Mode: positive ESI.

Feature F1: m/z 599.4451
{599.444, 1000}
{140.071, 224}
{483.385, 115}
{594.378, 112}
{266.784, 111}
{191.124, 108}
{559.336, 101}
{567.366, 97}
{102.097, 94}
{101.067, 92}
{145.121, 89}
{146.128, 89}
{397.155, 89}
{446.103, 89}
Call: Best ion formula, uncertain: C32H64NaO8+. This ion alone may not settle the call. It comes off at 7.5 min.

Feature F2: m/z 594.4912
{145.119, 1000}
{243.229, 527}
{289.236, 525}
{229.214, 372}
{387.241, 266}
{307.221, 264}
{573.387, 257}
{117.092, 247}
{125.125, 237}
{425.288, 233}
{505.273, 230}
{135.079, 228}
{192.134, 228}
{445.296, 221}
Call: Composition C32H68NO8+; not identified further. This scan alone may not settle the call. Much of the strong signal is not assigned to this ion. It comes off at 7.5 min.

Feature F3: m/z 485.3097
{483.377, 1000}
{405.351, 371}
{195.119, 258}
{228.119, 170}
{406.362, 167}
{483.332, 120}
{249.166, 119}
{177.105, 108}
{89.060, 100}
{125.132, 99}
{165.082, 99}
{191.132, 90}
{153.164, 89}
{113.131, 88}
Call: Best ion formula, uncertain: C23H49O8S+. This scan alone may not settle the call. Much of the strong signal is not assigned to this ion. It comes off at 7.6 min.

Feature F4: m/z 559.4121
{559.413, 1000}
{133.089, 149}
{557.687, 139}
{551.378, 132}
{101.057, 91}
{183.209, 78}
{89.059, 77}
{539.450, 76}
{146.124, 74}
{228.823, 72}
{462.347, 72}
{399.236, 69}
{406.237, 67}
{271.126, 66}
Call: Best ion formula, uncertain: C29H60NaO8+. This ion alone may not settle the call. It comes off at 7.7 min.

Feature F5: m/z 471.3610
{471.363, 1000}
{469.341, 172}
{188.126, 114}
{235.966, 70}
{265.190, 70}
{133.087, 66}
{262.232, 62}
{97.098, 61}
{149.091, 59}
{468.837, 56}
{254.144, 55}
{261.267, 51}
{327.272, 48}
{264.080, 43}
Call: Best ion formula, uncertain: C25H52NaO6+. This ion alone may not settle the call. It comes off at 7.7 min.

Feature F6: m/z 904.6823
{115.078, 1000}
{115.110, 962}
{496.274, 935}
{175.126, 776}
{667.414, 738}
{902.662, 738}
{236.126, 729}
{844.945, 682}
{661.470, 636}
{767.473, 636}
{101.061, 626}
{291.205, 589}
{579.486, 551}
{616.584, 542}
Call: Best ion formula, uncertain: C46H98NO15+. This ion alone may not settle the call. It comes off at 7.9 min.

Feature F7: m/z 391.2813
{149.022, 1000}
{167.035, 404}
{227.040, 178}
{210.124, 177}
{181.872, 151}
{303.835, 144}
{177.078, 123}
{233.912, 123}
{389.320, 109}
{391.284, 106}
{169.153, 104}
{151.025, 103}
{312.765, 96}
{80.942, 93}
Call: [M+H]+ of C24H38O4; a weak lead is Dioctyl Phthalate, CCCCCCCCOC(=O)c1ccccc1C(=O)OCCCCCCCC or something close to it. (p = 0.60). It comes off at 8.4 min.
Peak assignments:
  391.284: C24H39O4+ precursor
  167.035: C8H7O4+
  149.022: C8H5O3+

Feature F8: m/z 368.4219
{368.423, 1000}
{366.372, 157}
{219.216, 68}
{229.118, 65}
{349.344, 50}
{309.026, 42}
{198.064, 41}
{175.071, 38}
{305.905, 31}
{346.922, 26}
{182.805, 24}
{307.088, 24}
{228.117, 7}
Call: Best ion formula, uncertain: C25H54N+. This scan alone may not settle the call. It comes off at 9.0 min.

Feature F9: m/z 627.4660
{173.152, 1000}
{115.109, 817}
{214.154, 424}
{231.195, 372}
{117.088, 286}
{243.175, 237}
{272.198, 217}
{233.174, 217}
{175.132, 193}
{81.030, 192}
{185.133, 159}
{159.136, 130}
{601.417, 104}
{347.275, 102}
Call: Best ion formula, uncertain: C32H67O11+. (p = 0.59). It comes off at 9.0 min.
Peak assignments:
  347.275: C19H39O5+
  243.175: C17H23O+
  233.174: C12H25O4+
  231.195: C13H27O3+
  185.133: C14H17+
  175.132: C9H19O3+
  173.152: C10H21O2+

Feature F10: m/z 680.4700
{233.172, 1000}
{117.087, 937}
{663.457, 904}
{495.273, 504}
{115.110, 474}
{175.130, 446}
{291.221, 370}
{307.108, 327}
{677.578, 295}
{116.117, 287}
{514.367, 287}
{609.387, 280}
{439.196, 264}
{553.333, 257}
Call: Fragments with one fitting formula: 116.117 C5H14N3+. No formula scored well. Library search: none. It comes off at 9.5 min.

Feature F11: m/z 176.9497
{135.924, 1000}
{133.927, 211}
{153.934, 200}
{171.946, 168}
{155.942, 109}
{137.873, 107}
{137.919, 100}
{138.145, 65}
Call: Reads as inorganic or metal-containing ion. This scan alone may not settle the call. (p = 0.77). It comes off at 9.8 min.

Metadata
Source: Homo sapiens
Acquired on: maXis
Preparation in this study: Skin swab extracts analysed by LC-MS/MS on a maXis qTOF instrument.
Sample metadata: material: skin swab extract
Project: skin swabs
